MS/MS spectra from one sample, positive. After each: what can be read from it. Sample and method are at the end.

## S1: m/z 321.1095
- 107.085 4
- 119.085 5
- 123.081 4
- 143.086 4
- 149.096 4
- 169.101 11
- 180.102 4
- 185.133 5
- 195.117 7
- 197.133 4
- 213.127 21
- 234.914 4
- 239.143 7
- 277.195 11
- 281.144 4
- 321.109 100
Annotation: Likely formula C18H18O4 ([M+Na]+, ion C18H18NaO4+). This scan alone may not settle the call. RT 255 s.
Ranked candidates for C18H18O4 [M+Na]+: metochalcone, COc1ccc(C=CC(=O)c2ccc(OC)cc2OC)cc1 (0.35); 5,7-dimethoxy-8-methyl-2-phenyl-2,3-dihydrochromen-4-one, COc1cc(OC)c2c(c1C)OC(c1ccccc1)CC2=O (0.05); something else (0.60)
Annotated peaks: 107.085 C8H11+; 119.085 C9H11+; 123.081 C8H11O+; 143.086 C11H11+; 149.096 C10H13O+; 169.101 C13H13+; 185.133 C14H17+; 195.117 C15H15+; 197.133 C15H17+; 213.127 C15H17O+; 321.109 C18H18NaO4+ precursor

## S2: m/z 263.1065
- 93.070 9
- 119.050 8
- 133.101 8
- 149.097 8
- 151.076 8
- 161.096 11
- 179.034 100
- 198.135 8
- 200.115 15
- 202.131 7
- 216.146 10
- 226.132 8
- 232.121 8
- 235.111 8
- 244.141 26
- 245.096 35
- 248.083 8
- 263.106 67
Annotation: Ion formula C18H15O2+; adduct and structure open. This scan alone may not settle the call. RT 255 s.

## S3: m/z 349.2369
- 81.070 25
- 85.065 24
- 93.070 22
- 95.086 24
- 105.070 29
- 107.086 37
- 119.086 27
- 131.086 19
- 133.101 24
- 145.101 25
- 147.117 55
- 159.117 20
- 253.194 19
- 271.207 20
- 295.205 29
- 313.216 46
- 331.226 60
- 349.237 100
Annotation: Likely formula C21H32O4 ([M+H]+, ion C21H33O4+). RT 256 s.
Ranked candidates for C21H32O4 [M+H]+: Alfadolone, CC12CC(=O)C3C(CCC4CC(O)CCC43C)C1CCC2C(=O)CO (0.16); CC(=O)C1(O)CCC2C3CCC4CC(O)CCC4(C)C3C(=O)CC21C (0.09); CC(=O)C1CCC2C3CCC4CC(O)C(O)CC4(C)C3C(=O)CC12C (0.07); CC(=O)C1CCC2C3CC(=O)C4CC(O)C(O)CC4(C)C3CCC12C (0.05); CC(=O)C1(O)CCC2C3CC(=O)C4CC(O)CCC4(C)C3CCC21C (0.05); something else (0.58)
Annotated peaks: 81.070 C6H9+; 85.065 C5H9O+; 93.070 C7H9+; 95.086 C7H11+; 105.070 C8H9+; 107.086 C8H11+; 119.086 C9H11+; 131.086 C10H11+; 133.101 C10H13+; 145.101 C11H13+; 147.117 C11H15+; 159.117 C12H15+; 271.207 C19H27O+; 295.205 C21H27O+; 313.216 C21H29O2+; 349.237 C21H33O4+ precursor

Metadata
Sample origin: Rattus norvegicus
Instrument: Q Exactive
Strain: Sprague Dawley
Time: time point 3
Treatment: prebiotic diet (GOS and polydextrose)
Extract: methanol-water methanol-water (1:1)
Latitude and longitude as deposited: 42.06 N, 87.67 W
Method: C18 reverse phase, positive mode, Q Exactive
Material: feces
Sleep: sleep deprivation
Title: ONR Primary - Stool and Plasma
Keywords: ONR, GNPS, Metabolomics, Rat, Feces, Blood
